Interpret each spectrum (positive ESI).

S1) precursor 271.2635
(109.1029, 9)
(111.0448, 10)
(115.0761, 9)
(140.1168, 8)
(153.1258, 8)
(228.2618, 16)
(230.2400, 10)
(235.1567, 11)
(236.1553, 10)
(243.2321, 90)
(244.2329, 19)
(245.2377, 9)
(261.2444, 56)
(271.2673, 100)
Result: [M+H]+ of C17H34O2; a weak lead is Ethyl pentadecanoate, CCCCCCCCCCCCCCC(=O)OCC or something close to it. Retention 11.7 min.

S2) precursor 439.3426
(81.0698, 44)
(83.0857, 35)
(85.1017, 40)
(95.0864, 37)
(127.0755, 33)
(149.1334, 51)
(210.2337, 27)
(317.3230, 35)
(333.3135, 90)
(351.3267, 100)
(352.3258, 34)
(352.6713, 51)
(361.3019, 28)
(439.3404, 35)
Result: Tentative composition C26H47O5+. This scan alone may not settle the call. Retention 11.7 min.

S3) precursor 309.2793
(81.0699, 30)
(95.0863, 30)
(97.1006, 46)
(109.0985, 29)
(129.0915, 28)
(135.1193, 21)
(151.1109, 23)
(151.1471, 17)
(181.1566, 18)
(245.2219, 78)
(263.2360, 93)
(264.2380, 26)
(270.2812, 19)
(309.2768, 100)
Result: Composition C20H37O2+; not identified further. Retention 11.7 min.

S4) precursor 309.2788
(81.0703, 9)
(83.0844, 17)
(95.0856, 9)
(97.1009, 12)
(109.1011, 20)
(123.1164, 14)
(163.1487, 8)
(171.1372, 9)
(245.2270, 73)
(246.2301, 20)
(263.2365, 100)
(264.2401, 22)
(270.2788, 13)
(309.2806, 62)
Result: Tentative formulas, best first: C20H37O2+, score 0.79. Under C20H37O2+: peaks explained: 263.2365 C18H31O+, 245.2270 C18H29+, 171.1372 C10H19O2+, 163.1487 C12H19+, 123.1164 C9H15+, 109.1011 C8H13+, 97.1009 C7H13+, 95.0856 C7H11+, 81.0703 C6H9+. Precursor loses C2H6O to 263.2365. Retention 11.7 min.

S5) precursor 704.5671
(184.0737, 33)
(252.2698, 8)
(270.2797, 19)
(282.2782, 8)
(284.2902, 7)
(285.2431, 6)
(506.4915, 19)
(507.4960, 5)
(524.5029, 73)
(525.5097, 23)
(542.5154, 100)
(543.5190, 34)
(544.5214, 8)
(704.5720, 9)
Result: Precursor loses C6H10O5 to 542.5154, C6H12O6 to 524.5029. Retention 11.7 min.

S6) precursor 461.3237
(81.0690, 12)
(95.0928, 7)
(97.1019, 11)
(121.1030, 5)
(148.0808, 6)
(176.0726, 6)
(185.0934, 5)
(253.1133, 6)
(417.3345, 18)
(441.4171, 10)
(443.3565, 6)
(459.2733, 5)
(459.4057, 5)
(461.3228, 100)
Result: Tentative composition C26H46NaO5+. This ion alone may not settle the call. Retention 11.7 min.

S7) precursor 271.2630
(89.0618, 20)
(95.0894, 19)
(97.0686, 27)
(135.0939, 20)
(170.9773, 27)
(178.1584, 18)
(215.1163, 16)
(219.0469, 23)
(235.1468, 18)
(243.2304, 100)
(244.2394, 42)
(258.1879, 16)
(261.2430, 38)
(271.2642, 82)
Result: Ion C17H35O2+, likely [M+H]+ of C17H34O2; structure open. Retention 11.7 min.

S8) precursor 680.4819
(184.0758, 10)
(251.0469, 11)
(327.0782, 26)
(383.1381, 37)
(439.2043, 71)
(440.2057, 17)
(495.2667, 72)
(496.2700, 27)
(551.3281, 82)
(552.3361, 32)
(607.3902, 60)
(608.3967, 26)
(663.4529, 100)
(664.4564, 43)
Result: Likely Tris(2,4-di-tert-butylphenyl)phosphate, CC(C)(C)c1ccc(OP(=O)(Oc2ccc(C(C)(C)C)cc2C(C)(C)C)Oc2ccc(C(C)(C)C)cc2C(C)(C)C)c(C(C)(C)C)c1 (C42H63O4P, [M+NH4]+). Estimated probability 0.83. Retention 11.8 min.
Candidates for C42H63O4P [M+NH4]+, with the chance of each: Tris(2,4-di-tert-butylphenyl)phosphate, CC(C)(C)c1ccc(OP(=O)(Oc2ccc(C(C)(C)C)cc2C(C)(C)C)Oc2ccc(C(C)(C)C)cc2C(C)(C)C)c(C(C)(C)C)c1, p=0.83 | something else, p=0.17
Fragment ions: m/z 184.0758 C12H10NO+ | m/z 251.0469 C12H12O4P+ | m/z 327.0782 C18H16O4P+ | m/z 439.2043 C26H32O4P+ | m/z 495.2667 C30H40O4P+ | m/z 551.3281 C34H48O4P+ | m/z 552.3361 C34H49O4P+• | m/z 607.3902 C38H56O4P+ | m/z 608.3967 C38H57O4P+• | m/z 663.4529 C42H64O4P+

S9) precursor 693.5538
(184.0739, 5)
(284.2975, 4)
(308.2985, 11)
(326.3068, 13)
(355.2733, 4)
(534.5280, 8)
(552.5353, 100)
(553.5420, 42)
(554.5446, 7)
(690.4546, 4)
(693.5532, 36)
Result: Tentatively the lipid PE-Cer 35:0;O3 (C37H77N2O7P, [M+H]+). This scan alone may not settle the call. Estimated probability 0.91. Retention 11.8 min.
Fragment ions: m/z 184.0739 C5H15NO4P+ | m/z 355.2733 C23H35N2O+ | m/z 552.5353 C35H70NO3+ | m/z 693.5532 C37H78N2O7P+ (precursor)

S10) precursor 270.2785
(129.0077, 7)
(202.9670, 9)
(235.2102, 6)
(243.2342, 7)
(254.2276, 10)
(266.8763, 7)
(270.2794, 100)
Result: Tentative composition C17H36NO+. This scan alone may not settle the call. Retention 11.8 min.

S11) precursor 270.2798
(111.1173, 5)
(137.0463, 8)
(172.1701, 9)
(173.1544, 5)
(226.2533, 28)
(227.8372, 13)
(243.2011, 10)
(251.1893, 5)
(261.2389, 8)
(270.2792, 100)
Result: Tentative composition C17H36NO+. This scan alone may not settle the call. Retention 11.8 min.

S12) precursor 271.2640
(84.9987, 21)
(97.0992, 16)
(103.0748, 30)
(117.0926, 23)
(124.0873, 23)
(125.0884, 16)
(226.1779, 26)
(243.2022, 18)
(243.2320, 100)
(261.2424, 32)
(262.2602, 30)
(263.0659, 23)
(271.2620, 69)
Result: Tentative composition C17H35O2+. This scan alone may not settle the call. Retention 11.8 min.

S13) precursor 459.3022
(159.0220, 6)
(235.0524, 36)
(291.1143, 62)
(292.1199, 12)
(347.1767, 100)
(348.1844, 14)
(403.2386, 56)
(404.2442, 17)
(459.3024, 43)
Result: Ion C28H44O3P+, likely [M+H]+ of C28H43O3P; structure open. Estimated probability 0.89. Retention 11.8 min.
Candidates for C28H43O3P [M+H]+, with the chance of each: bis(2,4-ditert-butylphenyl) hydrogen phosphite, CC(C)(C)c1ccc(OP(O)Oc2ccc(C(C)(C)C)cc2C(C)(C)C)c(C(C)(C)C)c1, p=0.49 | bis(3,5-ditert-butylphenyl) hydrogen phosphite, CC(C)(C)c1cc(OP(O)Oc2cc(C(C)(C)C)cc(C(C)(C)C)c2)cc(C(C)(C)C)c1, p=0.03 | bis(3,4-ditert-butylphenyl) hydrogen phosphite, CC(C)(C)c1ccc(OP(O)Oc2ccc(C(C)(C)C)c(C(C)(C)C)c2)cc1C(C)(C)C, p=0.03 | something else, p=0.45
Fragment ions: m/z 235.0524 C12H12O3P+ | m/z 291.1143 C16H20O3P+ | m/z 347.1767 C20H28O3P+ | m/z 348.1844 C20H29O3P+• | m/z 403.2386 C24H36O3P+

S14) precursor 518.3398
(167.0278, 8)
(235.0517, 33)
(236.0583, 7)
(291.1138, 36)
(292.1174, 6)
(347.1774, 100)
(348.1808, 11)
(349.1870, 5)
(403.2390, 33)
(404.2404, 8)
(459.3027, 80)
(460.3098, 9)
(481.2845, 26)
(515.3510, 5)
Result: Ion C30H49NO4P+, likely [M+NH4]+ of C30H45O4P; structure open. Estimated probability 0.73. Retention 11.8 min.
Candidates for C30H45O4P [M+NH4]+, with the chance of each: CC(=O)OP(Oc1ccc(C(C)(C)C)cc1C(C)(C)C)Oc1ccc(C(C)(C)C)cc1C(C)(C)C (in silico), p=0.19 | something else, p=0.81
Fragment ions: m/z 235.0517 C12H12O3P+ | m/z 291.1138 C16H20O3P+ | m/z 347.1774 C20H28O3P+ | m/z 403.2390 C24H36O3P+ | m/z 459.3027 C28H44O3P+

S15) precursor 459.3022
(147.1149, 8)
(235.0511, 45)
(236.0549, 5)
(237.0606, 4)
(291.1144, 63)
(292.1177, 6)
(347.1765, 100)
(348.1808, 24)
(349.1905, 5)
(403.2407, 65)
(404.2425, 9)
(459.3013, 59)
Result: Ion C28H44O3P+, likely [M+H]+ of C28H43O3P; structure open. Estimated probability 0.88. Retention 11.9 min.
Candidates for C28H43O3P [M+H]+, with the chance of each: bis(2,4-ditert-butylphenyl) hydrogen phosphite, CC(C)(C)c1ccc(OP(O)Oc2ccc(C(C)(C)C)cc2C(C)(C)C)c(C(C)(C)C)c1, p=0.49 | bis(3,5-ditert-butylphenyl) hydrogen phosphite, CC(C)(C)c1cc(OP(O)Oc2cc(C(C)(C)C)cc(C(C)(C)C)c2)cc(C(C)(C)C)c1, p=0.03 | bis(3,4-ditert-butylphenyl) hydrogen phosphite, CC(C)(C)c1ccc(OP(O)Oc2ccc(C(C)(C)C)c(C(C)(C)C)c2)cc1C(C)(C)C, p=0.03 | something else, p=0.45
Fragment ions: m/z 235.0511 C12H12O3P+ | m/z 291.1144 C16H20O3P+ | m/z 347.1765 C20H28O3P+ | m/z 403.2407 C24H36O3P+ | m/z 459.3013 C28H44O3P+ (precursor)

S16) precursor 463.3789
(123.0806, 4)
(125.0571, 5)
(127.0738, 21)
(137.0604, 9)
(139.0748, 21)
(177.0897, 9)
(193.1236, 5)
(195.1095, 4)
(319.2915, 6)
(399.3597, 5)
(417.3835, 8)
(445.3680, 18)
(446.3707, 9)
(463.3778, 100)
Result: Tentative composition C29H51O4+. This scan alone may not settle the call. Retention 11.9 min.

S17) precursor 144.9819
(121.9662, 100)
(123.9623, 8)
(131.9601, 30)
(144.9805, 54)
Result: Likely inorganic or metal-containing ion. Estimated probability 0.80. Retention 11.9 min.

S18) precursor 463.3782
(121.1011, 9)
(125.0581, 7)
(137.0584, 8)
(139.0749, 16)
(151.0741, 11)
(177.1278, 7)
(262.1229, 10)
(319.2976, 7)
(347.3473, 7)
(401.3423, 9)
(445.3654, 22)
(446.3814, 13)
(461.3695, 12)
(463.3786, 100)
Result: Tentative composition C29H51O4+. Retention 11.9 min.

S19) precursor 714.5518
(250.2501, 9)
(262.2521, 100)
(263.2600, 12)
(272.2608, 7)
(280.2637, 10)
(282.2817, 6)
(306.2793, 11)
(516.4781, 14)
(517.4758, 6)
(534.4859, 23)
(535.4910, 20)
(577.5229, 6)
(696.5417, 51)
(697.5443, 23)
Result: Tentatively the lipid HexCer 34:2;O3 (C40H75NO9, [M+H]+). Estimated probability 0.50. Retention 11.9 min.
Fragment ions: m/z 262.2521 C18H32N+ | m/z 280.2637 C18H34NO+ | m/z 306.2793 C20H36NO+ | m/z 516.4781 C34H62NO2+ | m/z 517.4758 C38H61+ | m/z 534.4859 C34H64NO3+ | m/z 696.5417 C40H74NO8+

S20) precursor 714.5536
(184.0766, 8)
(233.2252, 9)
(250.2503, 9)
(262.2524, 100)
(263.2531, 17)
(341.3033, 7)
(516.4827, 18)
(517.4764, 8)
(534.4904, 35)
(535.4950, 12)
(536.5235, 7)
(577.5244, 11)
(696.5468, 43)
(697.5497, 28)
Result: Ion C40H76NO9+, likely [M+H]+ of C40H75NO9; structure open. This scan alone may not settle the call. Estimated probability 0.91. Retention 12.0 min.
Fragment ions: m/z 233.2252 C17H29+ | m/z 262.2524 C18H32N+ | m/z 517.4764 C38H61+ | m/z 697.5497 C40H75NO8+•

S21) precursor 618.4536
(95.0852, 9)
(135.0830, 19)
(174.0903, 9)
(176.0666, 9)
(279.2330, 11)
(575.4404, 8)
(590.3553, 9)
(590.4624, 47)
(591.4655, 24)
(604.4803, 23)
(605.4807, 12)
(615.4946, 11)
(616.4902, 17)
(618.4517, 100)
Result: Small ions: 95.0852 C7H11+. Retention 12.0 min.

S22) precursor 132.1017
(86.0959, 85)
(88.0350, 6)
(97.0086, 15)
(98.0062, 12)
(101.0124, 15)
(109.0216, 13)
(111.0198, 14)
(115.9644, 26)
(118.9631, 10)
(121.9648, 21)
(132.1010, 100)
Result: Composition C6H14NO2+; not identified further. This scan alone may not settle the call. Retention 12.0 min.

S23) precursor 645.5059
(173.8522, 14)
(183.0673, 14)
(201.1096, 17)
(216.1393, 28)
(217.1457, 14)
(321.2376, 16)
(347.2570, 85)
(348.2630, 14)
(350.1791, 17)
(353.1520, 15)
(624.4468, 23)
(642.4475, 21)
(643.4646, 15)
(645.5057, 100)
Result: Tentative composition C38H70NaO6+. This scan alone may not settle the call. Retention 12.1 min.

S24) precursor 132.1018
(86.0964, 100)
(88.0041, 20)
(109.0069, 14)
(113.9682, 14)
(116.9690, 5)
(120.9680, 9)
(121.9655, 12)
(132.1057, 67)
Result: Tentative formulas, best first: C6H14NO2+, score 0.23. Precursor loses CH2O2 to 86.0964. Small ions: 86.0964 C5H12N+. Often a marker: 86.0964 (leucine or isoleucine immonium); isomers are possible. Retention 12.1 min.

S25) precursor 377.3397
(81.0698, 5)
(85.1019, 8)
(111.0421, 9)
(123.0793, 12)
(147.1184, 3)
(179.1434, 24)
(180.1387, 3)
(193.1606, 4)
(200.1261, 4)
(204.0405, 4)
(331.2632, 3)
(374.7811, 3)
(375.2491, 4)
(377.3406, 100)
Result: Tentative composition C25H45O2+. This scan alone may not settle the call. Retention 12.1 min.

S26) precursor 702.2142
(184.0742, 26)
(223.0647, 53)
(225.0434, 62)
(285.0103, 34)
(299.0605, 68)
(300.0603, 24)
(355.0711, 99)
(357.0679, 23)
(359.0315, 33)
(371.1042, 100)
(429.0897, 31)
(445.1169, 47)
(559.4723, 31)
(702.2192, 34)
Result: Likely siloxane background ion. Estimated probability 0.95. Retention 12.2 min.

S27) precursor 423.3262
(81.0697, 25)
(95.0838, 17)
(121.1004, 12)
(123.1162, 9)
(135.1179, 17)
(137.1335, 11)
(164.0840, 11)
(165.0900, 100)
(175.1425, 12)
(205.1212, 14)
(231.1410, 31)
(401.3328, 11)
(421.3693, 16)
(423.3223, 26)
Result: Tentative composition C29H43O2+. Class: Prenol lipids. Estimated probability 0.73. Retention 12.2 min.
Candidates, with the chance of each: Vatiquinone, CC(C)=CCCC(C)=CCCC(C)=CCCC(C)(O)CCC1=C(C)C(=O)C(C)=C(C)C1=O as [M+H-H2O]+, p=0.24 | CC(C)=CCCC(C)=CC=CC(C)=CCCC1(C)CCc2c(C)c(O)c(C)c(C)c2O1 as [M+H]+, p=0.13 | something else, p=0.63
Fragment ions: m/z 81.0697 C6H9+ | m/z 121.1004 C9H13+ | m/z 123.1162 C9H15+ | m/z 165.0900 C10H13O2+ | m/z 205.1212 C13H17O2+ | m/z 423.3223 C29H43O2+ (precursor)

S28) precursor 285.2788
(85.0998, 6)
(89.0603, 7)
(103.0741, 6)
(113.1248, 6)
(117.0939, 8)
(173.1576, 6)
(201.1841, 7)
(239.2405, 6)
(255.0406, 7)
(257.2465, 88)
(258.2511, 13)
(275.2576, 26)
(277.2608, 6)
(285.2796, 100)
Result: [M+H]+ of C18H36O2; probably ethyl hexadecanoate, CCCCCCCCCCCCCCCC(=O)OCC or a near isomer. Class: Fatty Acyls. Estimated probability 0.88. Retention 12.2 min.
Candidates for C18H36O2 [M+H]+, with the chance of each: ethyl hexadecanoate, CCCCCCCCCCCCCCCC(=O)OCC, p=0.25 | stearic acid, CCCCCCCCCCCCCCCCCC(=O)O, p=0.11 | something else, p=0.64
Fragment ions: m/z 201.1841 C12H25O2+ | m/z 257.2465 C16H33O2+ | m/z 285.2796 C18H37O2+ (precursor)

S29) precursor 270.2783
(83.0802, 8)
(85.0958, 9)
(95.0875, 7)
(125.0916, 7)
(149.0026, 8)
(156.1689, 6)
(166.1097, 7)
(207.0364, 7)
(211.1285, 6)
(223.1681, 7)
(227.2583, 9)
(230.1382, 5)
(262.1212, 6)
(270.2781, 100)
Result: Tentative composition C17H36NO+. This scan alone may not settle the call. Retention 12.2 min.

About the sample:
Source: Mus musculus
Instrument: Bruker impact HD (Q-TOF)
Preparation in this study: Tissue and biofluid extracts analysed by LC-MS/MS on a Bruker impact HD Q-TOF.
Time: embryonic day 17.5
Dataset: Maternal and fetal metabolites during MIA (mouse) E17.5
